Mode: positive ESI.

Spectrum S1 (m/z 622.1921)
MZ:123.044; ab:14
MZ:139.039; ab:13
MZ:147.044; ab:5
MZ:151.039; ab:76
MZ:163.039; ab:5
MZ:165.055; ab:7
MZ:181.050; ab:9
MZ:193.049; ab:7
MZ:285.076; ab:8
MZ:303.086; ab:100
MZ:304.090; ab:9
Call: By mass alone: 139.039 C7H7O3+, 123.044 C7H7O2+. No confident formula. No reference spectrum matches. It comes off at 1.4 min.

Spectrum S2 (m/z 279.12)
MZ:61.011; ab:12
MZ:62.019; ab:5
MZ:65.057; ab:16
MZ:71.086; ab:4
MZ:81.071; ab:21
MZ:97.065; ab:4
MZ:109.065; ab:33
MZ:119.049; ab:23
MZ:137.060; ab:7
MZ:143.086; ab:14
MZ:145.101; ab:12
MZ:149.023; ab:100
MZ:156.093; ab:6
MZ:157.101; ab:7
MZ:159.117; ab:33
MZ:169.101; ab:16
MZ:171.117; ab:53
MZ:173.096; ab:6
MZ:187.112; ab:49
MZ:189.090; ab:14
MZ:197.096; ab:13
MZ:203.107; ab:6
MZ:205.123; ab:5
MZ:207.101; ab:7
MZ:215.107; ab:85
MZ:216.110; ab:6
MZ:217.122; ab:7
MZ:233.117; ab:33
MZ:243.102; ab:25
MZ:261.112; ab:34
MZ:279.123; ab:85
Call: By mass alone: 169.101 C13H13+, 143.086 C11H11+, 109.065 C7H9O+. No confident formula. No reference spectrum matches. It comes off at 1.2 min.

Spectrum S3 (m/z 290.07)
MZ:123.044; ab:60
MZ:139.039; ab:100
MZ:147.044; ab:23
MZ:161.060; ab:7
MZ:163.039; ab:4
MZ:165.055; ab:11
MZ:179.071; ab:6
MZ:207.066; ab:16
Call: By mass alone: 139.039 C7H7O3+, 123.044 C7H7O2+. No confident formula. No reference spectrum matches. It comes off at 1.3 min.

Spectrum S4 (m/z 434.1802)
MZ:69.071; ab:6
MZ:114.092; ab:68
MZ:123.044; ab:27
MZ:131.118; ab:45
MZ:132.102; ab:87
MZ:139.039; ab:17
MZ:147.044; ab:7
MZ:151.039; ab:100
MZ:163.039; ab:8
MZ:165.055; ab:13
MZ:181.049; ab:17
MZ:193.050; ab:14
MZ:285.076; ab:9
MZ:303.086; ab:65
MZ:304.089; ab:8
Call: By mass alone: 139.039 C7H7O3+, 132.102 C6H14NO2+, 131.118 C6H15N2O+, 123.044 C7H7O2+, 114.092 C6H12NO+. No confident formula. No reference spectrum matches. It comes off at 1.4 min.

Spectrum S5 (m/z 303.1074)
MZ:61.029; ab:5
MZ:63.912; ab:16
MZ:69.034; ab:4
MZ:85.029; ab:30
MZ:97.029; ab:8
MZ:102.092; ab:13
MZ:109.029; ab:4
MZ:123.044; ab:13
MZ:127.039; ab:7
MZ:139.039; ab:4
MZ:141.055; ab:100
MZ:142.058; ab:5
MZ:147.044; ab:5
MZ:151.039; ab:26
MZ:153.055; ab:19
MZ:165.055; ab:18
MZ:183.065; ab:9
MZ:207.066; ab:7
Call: By mass alone: 153.055 C8H9O3+, 141.055 C7H9O3+, 127.039 C6H7O3+, 123.044 C7H7O2+, 102.092 C5H12NO+, 97.029 C5H5O2+, 85.029 C4H5O2+. No confident formula. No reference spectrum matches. It comes off at 1.1 min.

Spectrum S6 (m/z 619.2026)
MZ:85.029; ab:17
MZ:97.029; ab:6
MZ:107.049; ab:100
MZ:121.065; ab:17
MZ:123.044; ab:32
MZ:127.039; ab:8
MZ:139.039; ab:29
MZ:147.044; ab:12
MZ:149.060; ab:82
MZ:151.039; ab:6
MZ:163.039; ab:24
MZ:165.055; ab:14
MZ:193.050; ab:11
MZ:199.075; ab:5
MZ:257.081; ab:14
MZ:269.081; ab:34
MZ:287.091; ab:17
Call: By mass alone: 151.039 C8H7O3+, 139.039 C7H7O3+, 127.039 C6H7O3+, 123.044 C7H7O2+, 121.065 C8H9O+, 107.049 C7H7O+, 97.029 C5H5O2+, 85.029 C4H5O2+. No confident formula. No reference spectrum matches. It comes off at 1.4 min.

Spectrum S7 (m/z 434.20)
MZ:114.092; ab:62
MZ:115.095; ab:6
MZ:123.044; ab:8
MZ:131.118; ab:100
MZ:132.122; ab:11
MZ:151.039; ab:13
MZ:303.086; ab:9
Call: By mass alone: 151.039 C8H7O3+, 131.118 C6H15N2O+, 123.044 C7H7O2+, 114.092 C6H12NO+. No confident formula. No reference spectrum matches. It comes off at 1.2 min.

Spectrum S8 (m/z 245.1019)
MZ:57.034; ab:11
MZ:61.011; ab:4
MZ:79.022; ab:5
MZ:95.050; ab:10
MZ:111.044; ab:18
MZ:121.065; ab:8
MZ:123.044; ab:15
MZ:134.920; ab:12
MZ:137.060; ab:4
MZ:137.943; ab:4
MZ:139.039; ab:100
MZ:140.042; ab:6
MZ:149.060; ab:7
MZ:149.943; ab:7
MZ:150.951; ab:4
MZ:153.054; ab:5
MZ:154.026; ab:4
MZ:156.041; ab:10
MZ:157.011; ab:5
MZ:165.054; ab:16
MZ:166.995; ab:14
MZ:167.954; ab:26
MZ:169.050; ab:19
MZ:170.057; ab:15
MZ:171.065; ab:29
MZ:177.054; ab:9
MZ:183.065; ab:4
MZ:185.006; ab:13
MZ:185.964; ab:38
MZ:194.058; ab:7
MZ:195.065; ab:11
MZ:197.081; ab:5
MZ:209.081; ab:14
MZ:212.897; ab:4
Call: By mass alone: 139.039 C7H7O3+, 123.044 C7H7O2+, 121.065 C8H9O+, 111.044 C6H7O2+, 95.050 C6H7O+. No confident formula. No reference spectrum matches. It comes off at 1.1 min.

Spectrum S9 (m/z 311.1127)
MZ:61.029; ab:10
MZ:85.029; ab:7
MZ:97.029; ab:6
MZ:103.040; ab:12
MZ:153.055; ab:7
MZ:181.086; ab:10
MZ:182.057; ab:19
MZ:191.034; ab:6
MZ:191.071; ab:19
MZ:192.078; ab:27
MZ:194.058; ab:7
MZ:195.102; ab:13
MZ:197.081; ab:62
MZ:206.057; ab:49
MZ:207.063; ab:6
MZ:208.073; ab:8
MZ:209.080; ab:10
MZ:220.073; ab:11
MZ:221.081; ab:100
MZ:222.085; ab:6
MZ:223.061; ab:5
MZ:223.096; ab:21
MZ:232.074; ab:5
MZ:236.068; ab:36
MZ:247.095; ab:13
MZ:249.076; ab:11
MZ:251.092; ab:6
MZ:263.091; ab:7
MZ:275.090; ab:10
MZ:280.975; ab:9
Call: By mass alone: 153.055 C8H9O3+, 103.040 C4H7O3+, 97.029 C5H5O2+, 85.029 C4H5O2+. No confident formula. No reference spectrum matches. It comes off at 1.5 min.

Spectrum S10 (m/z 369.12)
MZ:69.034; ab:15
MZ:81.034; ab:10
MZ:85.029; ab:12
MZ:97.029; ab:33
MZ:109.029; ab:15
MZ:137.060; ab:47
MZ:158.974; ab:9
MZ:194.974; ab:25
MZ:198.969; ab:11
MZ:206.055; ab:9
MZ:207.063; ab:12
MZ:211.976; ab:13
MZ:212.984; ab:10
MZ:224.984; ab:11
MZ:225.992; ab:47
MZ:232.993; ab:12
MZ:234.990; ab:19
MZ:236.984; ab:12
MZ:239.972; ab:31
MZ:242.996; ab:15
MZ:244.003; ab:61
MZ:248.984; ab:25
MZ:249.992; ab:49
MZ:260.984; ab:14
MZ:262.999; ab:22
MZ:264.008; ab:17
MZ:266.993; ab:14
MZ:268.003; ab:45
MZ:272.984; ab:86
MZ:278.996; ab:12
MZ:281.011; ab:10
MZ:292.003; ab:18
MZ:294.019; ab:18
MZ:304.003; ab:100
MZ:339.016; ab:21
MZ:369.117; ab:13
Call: By mass alone: 109.029 C6H5O2+, 97.029 C5H5O2+, 85.029 C4H5O2+, 81.034 C5H5O+. No confident formula. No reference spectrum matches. It comes off at 1.0 min.

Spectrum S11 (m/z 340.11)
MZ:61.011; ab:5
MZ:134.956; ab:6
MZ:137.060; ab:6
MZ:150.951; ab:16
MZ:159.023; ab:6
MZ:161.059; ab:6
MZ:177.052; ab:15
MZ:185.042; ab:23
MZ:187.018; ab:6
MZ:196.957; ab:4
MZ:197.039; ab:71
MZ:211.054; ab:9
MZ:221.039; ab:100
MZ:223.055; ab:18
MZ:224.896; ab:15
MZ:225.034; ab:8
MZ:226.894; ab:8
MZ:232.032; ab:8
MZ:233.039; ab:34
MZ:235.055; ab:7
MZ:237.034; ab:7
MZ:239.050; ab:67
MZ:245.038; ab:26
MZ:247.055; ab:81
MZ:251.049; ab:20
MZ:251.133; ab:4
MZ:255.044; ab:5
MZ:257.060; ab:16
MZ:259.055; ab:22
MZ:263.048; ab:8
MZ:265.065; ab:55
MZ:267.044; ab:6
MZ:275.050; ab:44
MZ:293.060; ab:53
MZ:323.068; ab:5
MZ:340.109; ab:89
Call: By mass alone: 137.060 C8H9O2+. No confident formula. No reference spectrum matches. It comes off at 1.0 min.

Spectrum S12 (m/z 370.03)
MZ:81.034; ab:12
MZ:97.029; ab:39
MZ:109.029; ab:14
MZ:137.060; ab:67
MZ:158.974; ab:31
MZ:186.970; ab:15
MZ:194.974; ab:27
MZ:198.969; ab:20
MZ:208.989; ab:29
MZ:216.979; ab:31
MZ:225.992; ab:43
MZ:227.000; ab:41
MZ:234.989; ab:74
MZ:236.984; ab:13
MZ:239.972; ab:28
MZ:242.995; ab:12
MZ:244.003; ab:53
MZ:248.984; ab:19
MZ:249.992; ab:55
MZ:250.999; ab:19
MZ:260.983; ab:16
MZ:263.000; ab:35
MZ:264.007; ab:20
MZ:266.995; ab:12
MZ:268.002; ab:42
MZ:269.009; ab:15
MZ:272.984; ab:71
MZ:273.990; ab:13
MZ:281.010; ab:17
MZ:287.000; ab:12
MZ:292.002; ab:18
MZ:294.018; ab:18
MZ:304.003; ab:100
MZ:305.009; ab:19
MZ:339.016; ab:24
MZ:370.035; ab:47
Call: By mass alone: 109.029 C6H5O2+, 97.029 C5H5O2+, 81.034 C5H5O+. No confident formula. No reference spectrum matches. It comes off at 1.0 min.

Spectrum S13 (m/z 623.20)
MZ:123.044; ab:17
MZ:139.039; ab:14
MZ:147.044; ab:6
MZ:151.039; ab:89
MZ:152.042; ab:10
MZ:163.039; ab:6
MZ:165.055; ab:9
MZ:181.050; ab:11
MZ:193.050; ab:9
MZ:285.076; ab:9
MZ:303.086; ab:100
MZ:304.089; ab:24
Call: By mass alone: 139.039 C7H7O3+, 123.044 C7H7O2+. No confident formula. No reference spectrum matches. It comes off at 1.4 min.

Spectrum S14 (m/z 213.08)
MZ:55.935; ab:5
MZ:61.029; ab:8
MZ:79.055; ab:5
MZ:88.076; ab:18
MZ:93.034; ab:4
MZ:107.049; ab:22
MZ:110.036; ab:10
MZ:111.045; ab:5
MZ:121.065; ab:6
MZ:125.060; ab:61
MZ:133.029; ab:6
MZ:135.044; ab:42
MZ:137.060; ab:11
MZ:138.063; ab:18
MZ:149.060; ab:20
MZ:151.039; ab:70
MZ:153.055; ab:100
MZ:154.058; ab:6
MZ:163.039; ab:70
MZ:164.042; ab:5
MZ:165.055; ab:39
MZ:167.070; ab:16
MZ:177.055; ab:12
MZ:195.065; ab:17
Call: By mass alone: 121.065 C8H9O+, 107.049 C7H7O+, 79.055 C6H7+. No confident formula. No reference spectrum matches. It comes off at 1.1 min.

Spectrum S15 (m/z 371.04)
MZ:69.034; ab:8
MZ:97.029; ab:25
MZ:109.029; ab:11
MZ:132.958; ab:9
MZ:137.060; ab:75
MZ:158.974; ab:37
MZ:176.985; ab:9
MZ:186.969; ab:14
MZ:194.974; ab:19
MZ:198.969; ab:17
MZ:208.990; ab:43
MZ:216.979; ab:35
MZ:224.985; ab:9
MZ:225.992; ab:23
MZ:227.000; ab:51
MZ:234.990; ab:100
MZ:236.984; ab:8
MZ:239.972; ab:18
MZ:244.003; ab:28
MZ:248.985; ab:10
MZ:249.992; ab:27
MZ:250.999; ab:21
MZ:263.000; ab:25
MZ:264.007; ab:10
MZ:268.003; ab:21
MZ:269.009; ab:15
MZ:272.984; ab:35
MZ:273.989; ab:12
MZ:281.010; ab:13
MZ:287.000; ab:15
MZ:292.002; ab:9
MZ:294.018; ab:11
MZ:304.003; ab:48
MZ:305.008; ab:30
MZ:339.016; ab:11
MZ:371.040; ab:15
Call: Likely iron adduct ion: FeC14H19O8+. It comes off at 1.0 min.

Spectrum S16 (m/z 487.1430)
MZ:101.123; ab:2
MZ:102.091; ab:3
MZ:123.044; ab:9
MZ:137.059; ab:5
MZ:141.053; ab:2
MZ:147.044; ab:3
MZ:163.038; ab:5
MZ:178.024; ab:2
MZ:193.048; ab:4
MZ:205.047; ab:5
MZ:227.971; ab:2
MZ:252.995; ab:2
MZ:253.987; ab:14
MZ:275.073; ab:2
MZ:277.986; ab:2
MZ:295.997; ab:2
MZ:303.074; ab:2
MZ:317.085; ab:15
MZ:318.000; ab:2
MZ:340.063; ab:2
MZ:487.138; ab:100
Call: By mass alone: 123.044 C7H7O2+, 102.091 C5H12NO+. No confident formula. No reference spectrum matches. It comes off at 1.1 min.

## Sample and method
Organism: Euphorbiaceae
Acquired on: Q-Exactive Plus
Preparation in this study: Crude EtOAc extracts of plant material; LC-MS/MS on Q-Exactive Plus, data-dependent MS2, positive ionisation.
Sample metadata: extract: ethyl acetate; material: plant crude extract; method: Q-Exactive Plus, ddMS2, positive mode; setting: New Caledonia
Data set: New Caledonian Euphorbiaceae part2
Accession: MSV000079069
